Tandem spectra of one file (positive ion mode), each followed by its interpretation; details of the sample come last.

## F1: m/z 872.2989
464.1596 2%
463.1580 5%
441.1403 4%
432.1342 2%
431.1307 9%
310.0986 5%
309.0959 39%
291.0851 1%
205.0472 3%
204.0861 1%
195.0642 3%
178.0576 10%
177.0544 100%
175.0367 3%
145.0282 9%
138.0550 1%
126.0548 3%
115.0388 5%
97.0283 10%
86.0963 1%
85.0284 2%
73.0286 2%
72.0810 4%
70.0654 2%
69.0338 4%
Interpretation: C35H54NO24+; most likely C35H50O24 as [M+NH4]+. No structure assigned. Estimated probability 0.88. Eluted at 2.0 min.
Peaks:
- 97.0283: C5H5O2+
- 115.0388: C5H7O3+
- 145.0282: C9H5O2+
- 177.0544: C10H9O3+
- 309.0959: C15H17O7+
- 463.1580: C23H27O10+

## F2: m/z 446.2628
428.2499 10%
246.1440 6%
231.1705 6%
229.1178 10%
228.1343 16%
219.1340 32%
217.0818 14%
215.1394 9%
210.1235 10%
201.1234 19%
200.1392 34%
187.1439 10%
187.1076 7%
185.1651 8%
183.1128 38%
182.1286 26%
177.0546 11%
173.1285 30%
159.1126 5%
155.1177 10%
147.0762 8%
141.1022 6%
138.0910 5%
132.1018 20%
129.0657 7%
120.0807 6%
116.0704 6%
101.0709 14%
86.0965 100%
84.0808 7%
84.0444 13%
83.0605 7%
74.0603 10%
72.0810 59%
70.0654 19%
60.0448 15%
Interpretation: Best ion formula, uncertain: C19H36N5O7+. This scan alone may not settle the call. Estimated probability 0.74. Eluted at 2.0 min.
Peaks:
- 60.0448: C2H6NO+
- 70.0654: C4H8N+
- 72.0810: C4H10N+
- 74.0603: C3H8NO+
- 83.0605: C4H7N2+
- 84.0444: C4H6NO+
- 84.0808: C5H10N+
- 86.0965: C5H12N+
- 101.0709: C4H9N2O+
- 116.0704: C5H10NO2+
- 120.0807: C8H10N+
- 129.0657: C5H9N2O2+
- 132.1018: C6H14NO2+
- 138.0910: C8H12NO+
- 141.1022: C7H13N2O+
- 147.0762: C5H11N2O3+
- 155.1177: C8H15N2O+
- 159.1126: C7H15N2O2+
- 173.1285: C8H17N2O2+
- 177.0546: C10H9O3+
- 182.1286: C9H16N3O+
- 183.1128: C9H15N2O2+
- 185.1651: C10H21N2O+
- 187.1076: C8H15N2O3+
- 187.1439: C9H19N2O2+
- 200.1392: C9H18N3O2+
- 201.1234: C9H17N2O3+
- 210.1235: C10H16N3O2+
- 215.1394: C10H19N2O3+
- 217.0818: C8H13N2O5+
- 219.1340: C9H19N2O4+
- 228.1343: C10H18N3O3+
- 229.1178: C10H17N2O4+
- 231.1705: C11H23N2O3+
- 246.1440: C10H20N3O4+
- 428.2499: C19H34N5O6+

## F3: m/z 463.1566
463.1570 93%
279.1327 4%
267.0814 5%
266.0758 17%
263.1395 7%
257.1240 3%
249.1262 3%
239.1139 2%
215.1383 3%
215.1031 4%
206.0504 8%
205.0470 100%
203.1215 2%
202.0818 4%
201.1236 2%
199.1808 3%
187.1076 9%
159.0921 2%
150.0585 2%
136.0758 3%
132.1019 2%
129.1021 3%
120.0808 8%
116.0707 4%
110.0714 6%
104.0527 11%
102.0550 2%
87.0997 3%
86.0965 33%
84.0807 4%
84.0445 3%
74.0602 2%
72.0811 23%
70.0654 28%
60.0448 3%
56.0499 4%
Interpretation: By mass alone: 120.0808 C8H10N+, 86.0965 C5H12N+, 72.0811 C4H10N+, 70.0654 C4H8N+. Possible markers: 70.0654 (proline immonium). Eluted at 2.0 min.

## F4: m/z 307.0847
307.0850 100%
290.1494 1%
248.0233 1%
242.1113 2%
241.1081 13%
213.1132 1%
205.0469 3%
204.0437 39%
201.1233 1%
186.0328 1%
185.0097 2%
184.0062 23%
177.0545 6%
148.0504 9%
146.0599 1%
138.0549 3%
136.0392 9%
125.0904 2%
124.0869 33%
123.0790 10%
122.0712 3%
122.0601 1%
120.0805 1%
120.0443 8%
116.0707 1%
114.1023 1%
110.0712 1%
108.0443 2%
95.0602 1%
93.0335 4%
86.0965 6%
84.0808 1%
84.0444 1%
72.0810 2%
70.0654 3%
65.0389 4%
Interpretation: Likely Cc1cc(C)nc(NS(=O)(=O)c2ccc(NC=O)cc2)n1 (C13H14N4O3S, [M+H]+). Estimated probability 0.72. Eluted at 2.0 min.
Ranked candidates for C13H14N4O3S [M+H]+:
- 72% Cc1cc(C)nc(NS(=O)(=O)c2ccc(NC=O)cc2)n1
- 28% other
Peaks:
- 65.0389: C5H5+
- 70.0654: C4H8N+
- 72.0810: C4H10N+
- 93.0335: C6H5O+
- 108.0443: C6H6NO+
- 120.0443: C7H6NO+
- 122.0712: C6H8N3+
- 123.0790: C6H9N3+•
- 124.0869: C6H10N3+
- 136.0392: C7H6NO2+
- 138.0549: C7H8NO2+
- 148.0504: C7H6N3O+
- 177.0545: C10H9O3+
- 184.0062: C7H6NO3S+
- 204.0437: C6H10N3O3S+
- 241.1081: C13H13N4O+
- 307.0850: precursor

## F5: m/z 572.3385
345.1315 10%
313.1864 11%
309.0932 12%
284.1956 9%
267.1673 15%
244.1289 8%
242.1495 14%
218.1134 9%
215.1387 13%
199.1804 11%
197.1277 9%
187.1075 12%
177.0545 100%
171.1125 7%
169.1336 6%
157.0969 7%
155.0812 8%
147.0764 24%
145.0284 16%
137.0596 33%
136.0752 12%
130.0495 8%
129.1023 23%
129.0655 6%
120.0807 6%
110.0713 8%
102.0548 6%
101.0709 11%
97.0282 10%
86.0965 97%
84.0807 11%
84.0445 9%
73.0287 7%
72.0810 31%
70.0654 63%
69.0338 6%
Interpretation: By mass alone: 130.0495 C5H8NO3+, 129.0655 C5H9N2O2+, 120.0807 C8H10N+, 102.0548 C4H8NO2+, 101.0709 C4H9N2O+, 86.0965 C5H12N+, 84.0807 C5H10N+, 84.0445 C4H6NO+, 73.0287 C3H5O2+, 72.0810 C4H10N+, 70.0654 C4H8N+. Possible markers: 86.0965 (leucine or isoleucine immonium), 70.0654 (proline immonium). Eluted at 1.9 min.

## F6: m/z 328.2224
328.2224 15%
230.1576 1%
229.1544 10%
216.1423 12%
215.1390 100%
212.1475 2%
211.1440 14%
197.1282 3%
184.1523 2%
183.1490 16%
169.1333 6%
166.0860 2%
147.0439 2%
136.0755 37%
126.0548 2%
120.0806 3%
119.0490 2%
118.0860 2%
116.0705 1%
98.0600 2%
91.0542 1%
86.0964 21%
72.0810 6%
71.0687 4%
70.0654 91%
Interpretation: Tentatively Ile-Pro-Val, CCC(C)C(N)C(=O)N1CCCC1C(=O)NC(C(=O)O)C(C)C or a related isomer (C16H29N3O4, [M+H]+). Estimated probability 0.52. Eluted at 2.0 min.
Peaks:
- 70.0654: C4H8N+
- 72.0810: C4H10N+
- 86.0964: C5H12N+
- 136.0755: C8H10NO+
- 169.1333: C9H17N2O+
- 183.1490: C10H19N2O+
- 211.1440: C11H19N2O2+
- 215.1390: C10H19N2O3+
- 229.1544: C11H21N2O3+
- 328.2224: precursor

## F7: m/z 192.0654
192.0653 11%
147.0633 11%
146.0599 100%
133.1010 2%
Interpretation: Tentatively 5-hydroxyindole-3-acetic acid, O=C(O)Cc1c[nH]c2ccc(O)cc12 (C10H9NO3, [M+H]+). Estimated probability 0.56. Eluted at 2.0 min.
Ranked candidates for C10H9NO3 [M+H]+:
- 56% 5-hydroxyindole-3-acetic acid, O=C(O)Cc1c[nH]c2ccc(O)cc12
- 7% (2-oxo-2,3-dihydro-1H-indol-3-yl)acetic acid, O=C(O)CC1C(O)=Nc2ccccc21
- 37% other
Peaks:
- 146.0599: C9H8NO+
- 192.0653: precursor

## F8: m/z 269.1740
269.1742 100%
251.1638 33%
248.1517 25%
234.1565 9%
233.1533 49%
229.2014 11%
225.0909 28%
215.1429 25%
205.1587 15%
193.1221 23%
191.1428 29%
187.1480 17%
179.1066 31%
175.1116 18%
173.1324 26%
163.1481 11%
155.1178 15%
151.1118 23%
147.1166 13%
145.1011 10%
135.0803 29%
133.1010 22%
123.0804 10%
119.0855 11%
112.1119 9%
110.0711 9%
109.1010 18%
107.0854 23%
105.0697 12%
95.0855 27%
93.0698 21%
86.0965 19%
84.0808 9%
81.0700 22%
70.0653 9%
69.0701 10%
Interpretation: Neutral losses: H2O to 251.1638, 2 H2O to 233.1533, 3 H2O to 215.1429, CH2O2 + H2O to 205.1587. By mass alone: 163.1481 C12H19+, 147.1166 C11H15+, 133.1010 C10H13+, 119.0855 C9H11+, 112.1119 C7H14N+, 109.1010 C8H13+, 107.0854 C8H11+, 105.0697 C8H9+, 95.0855 C7H11+, 93.0698 C7H9+, 86.0965 C5H12N+, 84.0808 C5H10N+, 81.0700 C6H9+, 70.0653 C4H8N+, 69.0701 C5H9+. Possible markers: 86.0965 (leucine or isoleucine immonium), 84.0808 (lysine or pipecolate immonium), 70.0653 (proline immonium). Eluted at 2.0 min.

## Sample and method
Organism or sample type: Mus musculus
Instrument: Q Exactive
Preparation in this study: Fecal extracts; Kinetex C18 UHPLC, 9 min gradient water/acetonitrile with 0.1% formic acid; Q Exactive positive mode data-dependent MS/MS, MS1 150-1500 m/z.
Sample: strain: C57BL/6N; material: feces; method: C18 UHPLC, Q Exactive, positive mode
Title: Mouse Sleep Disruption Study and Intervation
